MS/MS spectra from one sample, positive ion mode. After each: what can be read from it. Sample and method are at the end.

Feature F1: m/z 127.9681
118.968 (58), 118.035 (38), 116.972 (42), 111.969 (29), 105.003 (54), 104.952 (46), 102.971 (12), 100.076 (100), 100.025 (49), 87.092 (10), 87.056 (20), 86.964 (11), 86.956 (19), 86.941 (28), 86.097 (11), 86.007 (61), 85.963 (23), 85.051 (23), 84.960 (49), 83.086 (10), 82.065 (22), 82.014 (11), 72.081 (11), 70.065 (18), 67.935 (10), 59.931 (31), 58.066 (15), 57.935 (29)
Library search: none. Formula: undetermined. Retention time: 502 s.

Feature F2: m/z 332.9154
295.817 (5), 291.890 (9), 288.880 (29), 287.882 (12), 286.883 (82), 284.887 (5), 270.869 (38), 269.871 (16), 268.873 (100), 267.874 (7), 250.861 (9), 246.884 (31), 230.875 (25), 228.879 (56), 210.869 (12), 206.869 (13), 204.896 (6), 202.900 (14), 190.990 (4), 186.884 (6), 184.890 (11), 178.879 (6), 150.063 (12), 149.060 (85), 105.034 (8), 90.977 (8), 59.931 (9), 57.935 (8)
Reads as inorganic or metal-containing ion. Estimated probability 0.80. Retention time: 503 s.

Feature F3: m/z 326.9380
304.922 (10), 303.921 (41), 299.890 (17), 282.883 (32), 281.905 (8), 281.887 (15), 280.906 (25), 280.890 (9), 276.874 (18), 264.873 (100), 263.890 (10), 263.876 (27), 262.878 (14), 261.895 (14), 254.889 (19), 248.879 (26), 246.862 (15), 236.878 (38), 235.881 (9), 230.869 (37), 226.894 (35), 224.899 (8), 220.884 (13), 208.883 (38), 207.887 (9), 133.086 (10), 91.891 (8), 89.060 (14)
Reads as inorganic or metal-containing ion. Estimated probability 0.80. Retention time: 503 s.

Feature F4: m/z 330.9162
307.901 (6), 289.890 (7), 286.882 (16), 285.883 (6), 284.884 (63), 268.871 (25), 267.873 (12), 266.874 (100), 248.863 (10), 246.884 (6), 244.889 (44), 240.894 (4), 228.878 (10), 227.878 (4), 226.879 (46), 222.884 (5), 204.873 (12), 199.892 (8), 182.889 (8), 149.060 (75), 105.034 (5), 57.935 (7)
Reads as inorganic or metal-containing ion. Estimated probability 0.80. Retention time: 503 s.

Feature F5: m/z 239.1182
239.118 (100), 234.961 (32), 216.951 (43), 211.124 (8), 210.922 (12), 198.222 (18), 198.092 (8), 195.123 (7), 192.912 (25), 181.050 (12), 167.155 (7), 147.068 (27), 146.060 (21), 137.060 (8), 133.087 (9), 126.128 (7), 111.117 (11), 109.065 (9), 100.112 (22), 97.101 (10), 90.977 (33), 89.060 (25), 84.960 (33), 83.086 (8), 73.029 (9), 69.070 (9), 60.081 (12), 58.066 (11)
Tentative composition C15H15N2O+. The call may need more than this one scan. Much of the strong signal is not assigned to this ion. Retention time: 504 s.

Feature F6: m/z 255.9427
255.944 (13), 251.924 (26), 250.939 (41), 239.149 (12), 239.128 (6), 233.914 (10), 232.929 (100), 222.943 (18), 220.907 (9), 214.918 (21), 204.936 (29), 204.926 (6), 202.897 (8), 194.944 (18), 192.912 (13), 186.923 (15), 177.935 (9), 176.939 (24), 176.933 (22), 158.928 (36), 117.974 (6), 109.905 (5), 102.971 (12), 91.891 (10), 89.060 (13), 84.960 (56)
Reads as inorganic or metal-containing ion. Estimated probability 0.80. Retention time: 505 s.

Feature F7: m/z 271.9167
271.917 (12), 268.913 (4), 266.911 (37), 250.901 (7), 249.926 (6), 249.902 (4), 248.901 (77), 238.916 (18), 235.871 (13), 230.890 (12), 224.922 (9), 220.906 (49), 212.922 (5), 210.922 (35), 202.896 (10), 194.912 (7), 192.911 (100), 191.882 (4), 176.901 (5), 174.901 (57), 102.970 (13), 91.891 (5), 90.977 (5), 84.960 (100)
Reads as inorganic or metal-containing ion. Estimated probability 0.80. Retention time: 505 s.

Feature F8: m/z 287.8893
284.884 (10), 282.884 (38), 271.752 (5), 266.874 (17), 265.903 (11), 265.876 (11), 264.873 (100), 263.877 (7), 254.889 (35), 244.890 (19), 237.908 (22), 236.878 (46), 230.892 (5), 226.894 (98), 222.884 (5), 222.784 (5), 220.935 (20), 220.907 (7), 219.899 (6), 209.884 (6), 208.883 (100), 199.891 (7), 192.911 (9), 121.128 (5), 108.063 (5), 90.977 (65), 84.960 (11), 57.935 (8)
Reads as inorganic or metal-containing ion. Estimated probability 0.80. Retention time: 505 s.

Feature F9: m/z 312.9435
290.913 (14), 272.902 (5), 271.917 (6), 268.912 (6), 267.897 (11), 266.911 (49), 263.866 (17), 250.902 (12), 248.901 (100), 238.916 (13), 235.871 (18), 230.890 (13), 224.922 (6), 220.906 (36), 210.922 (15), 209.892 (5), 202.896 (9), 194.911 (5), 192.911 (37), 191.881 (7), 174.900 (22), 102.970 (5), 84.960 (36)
Reads as inorganic or metal-containing ion. Estimated probability 0.80. Retention time: 506 s.

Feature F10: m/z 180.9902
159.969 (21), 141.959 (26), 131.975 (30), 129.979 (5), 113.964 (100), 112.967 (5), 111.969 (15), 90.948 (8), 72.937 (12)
Reads as inorganic or metal-containing ion. Estimated probability 0.80. Retention time: 506 s.

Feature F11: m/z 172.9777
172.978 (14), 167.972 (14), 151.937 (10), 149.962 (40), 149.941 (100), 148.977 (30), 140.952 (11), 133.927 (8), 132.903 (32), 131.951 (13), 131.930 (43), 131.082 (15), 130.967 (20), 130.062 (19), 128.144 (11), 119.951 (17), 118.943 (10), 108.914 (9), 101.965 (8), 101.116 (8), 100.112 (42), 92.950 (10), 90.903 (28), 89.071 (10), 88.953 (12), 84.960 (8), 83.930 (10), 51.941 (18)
Reads as inorganic or metal-containing ion. Estimated probability 0.80. Retention time: 507 s.

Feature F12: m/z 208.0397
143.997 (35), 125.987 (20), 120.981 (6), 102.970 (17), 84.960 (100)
Reads as calcium adduct ion (CaC7H10N3O2+). Estimated probability 0.80. Retention time: 507 s.

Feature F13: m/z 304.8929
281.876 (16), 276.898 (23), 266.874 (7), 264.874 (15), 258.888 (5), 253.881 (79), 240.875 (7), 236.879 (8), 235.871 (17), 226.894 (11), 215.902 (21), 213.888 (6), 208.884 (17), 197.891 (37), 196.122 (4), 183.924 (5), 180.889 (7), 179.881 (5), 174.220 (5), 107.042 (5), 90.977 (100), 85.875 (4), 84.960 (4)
Reads as inorganic or metal-containing ion. Estimated probability 0.80. Retention time: 508 s.

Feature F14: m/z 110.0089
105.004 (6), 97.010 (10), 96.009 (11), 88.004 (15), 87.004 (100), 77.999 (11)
Reads as magnesium adduct ion (MgC3H4NO2+). Estimated probability 0.94. Retention time: 508 s.

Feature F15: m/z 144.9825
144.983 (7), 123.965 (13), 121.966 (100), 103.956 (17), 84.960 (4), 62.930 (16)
Reads as inorganic or metal-containing ion. Estimated probability 0.80. Retention time: 509 s.

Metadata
Organism or sample type: Homo sapiens
Acquired on: Q Exactive
Study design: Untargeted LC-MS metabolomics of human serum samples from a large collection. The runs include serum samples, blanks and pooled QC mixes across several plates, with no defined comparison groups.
Material: serum
Dataset: U19 T1000 Serum Untargeted Metabolomics
Tags: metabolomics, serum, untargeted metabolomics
